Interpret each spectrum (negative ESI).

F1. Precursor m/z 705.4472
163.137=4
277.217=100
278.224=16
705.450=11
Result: [M-H]- of C40H67O8P; probably CCC=CCC=CCC=CCCCCCCCC(=O)OCC(COP(=O)(O)OC)OC(=O)CCCCCCCC=CCC=CCC=CCC or a near isomer. Class: Glycerophospholipids. (p = 0.74). Retention time: 3.5 min. Energy setting: 20.
Structure candidates for C40H67O8P [M-H]-, most likely first: CCC=CCC=CCC=CCCCCCCCC(=O)OCC(COP(=O)(O)OC)OC(=O)CCCCCCCC=CCC=CCC=CCC: 0.74; CCC=CCC=CCC=CCC=CCCCCCCC(=O)OC(COC(=O)CCCCCCCC=CCC=CCCC)COP(=O)(O)OC: 0.04; none of these: 0.22

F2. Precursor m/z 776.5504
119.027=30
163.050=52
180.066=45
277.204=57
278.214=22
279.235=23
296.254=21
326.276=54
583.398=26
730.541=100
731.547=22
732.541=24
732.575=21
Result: Mass differences fit CH2O2 to 730.541. Ion formula probably C41H78NO12-. This scan alone may not settle the call. (p = 0.72). Retention time: 3.7 min. Energy setting: 20.

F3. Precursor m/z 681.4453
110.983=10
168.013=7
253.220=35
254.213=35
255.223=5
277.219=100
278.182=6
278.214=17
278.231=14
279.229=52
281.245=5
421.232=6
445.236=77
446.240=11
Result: Likely formula C38H67O8P ([M-H]-, ion C38H66O8P-). Class: Glycerophospholipids. This scan alone may not settle the call. (p = 0.75). Retention time: 3.7 min. Energy setting: 20.
Structure candidates for C38H67O8P [M-H]-, most likely first: CCC=CCC=CCC=CCCCCCCCC(=O)OC(COC(=O)CCCCCCCC=CCCCCCC)COP(=O)(O)OC: 0.13; CCC=CCC=CCC=CCCCCCCCC(=O)OC(COC(=O)CCCCCCCC=CCCCCC)COP(=O)(O)OCC: 0.04; none of these: 0.83

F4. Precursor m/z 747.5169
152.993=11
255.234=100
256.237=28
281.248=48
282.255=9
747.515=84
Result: Peaks explained: 281.248 C18H33O2-, 255.234 C16H31O2-. Ion formula probably C40H76O10P-. Retention time: 4.0 min. Energy setting: 20.

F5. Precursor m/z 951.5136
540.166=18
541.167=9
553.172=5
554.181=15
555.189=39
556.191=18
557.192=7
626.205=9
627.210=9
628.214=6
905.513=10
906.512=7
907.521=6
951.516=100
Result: Mass differences fit CO2 to 907.521, CH2O2 to 905.513. Retention time: 4.5 min. Energy setting: 20.

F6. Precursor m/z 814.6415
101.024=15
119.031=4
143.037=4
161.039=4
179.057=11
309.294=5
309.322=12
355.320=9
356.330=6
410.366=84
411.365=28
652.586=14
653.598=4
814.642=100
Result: Mass differences fit C6H10O5 to 652.586. A weak lead: HexCer 40:1;O4, C46H89NO10, [M-H]-. (p = 0.64). Retention time: 4.8 min. Energy setting: 20.

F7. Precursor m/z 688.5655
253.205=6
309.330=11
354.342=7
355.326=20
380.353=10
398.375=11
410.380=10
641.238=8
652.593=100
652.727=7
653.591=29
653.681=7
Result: Likely the lipid Cer 40:1;O4 (C40H79NO5, [M+Cl]-). This ion alone may not settle the call. (p = 0.87). Retention time: 5.2 min. Energy setting: 20.

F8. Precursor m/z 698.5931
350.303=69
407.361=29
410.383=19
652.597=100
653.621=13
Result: Ion formula probably C41H80NO7-. Retention time: 5.2 min. Energy setting: 20.

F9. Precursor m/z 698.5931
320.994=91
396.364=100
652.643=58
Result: Ion formula C41H80NO7-; adduct and structure open. This ion alone may not settle the call. Retention time: 5.2 min. Energy setting: 20.

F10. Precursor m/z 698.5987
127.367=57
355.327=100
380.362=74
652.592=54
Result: Mass differences fit CH2O2 to 652.592. Ion formula C41H80NO7-; adduct and structure open. Class: Sphingolipids. This ion alone may not settle the call. (p = 0.95). Retention time: 5.2 min. Energy setting: 20.

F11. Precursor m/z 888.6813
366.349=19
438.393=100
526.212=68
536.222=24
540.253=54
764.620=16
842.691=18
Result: Ion formula probably C49H94NO12-. This scan alone may not settle the call. Retention time: 5.3 min. Energy setting: 20.

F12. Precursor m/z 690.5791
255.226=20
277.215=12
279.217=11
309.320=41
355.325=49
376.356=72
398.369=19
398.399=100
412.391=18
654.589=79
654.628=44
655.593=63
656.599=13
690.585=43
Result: Ion formula probably C40H81ClNO5-. This ion alone may not settle the call. Retention time: 5.4 min. Energy setting: 20.

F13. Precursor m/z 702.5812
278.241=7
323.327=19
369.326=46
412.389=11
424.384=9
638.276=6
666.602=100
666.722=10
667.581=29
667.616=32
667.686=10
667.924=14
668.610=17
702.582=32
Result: Mass differences fit HCl to 666.602. A weak lead: Cer 41:1;O4, C41H81NO5, [M+Cl]-. This ion alone may not settle the call. (p = 0.51). Retention time: 5.4 min. Energy setting: 20.

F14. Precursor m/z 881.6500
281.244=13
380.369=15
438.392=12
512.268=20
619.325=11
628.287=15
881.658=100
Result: Ion formula probably C54H89O9-. This scan alone may not settle the call. Retention time: 5.6 min. Energy setting: 20.

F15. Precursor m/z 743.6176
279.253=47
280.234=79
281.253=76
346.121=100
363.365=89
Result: Ion formula probably C47H83O6-. This scan alone may not settle the call. Retention time: 5.7 min. Energy setting: 20.

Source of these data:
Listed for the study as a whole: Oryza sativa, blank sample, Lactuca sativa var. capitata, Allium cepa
Mass spectrometer: Waters Xevo G2 Q-Tof
Sample metadata: tissue: leaf, stem; growth med: soil (promix and vermiculite); organism: Lactuca sativa var. capitata; cultivar: Wizard
Project: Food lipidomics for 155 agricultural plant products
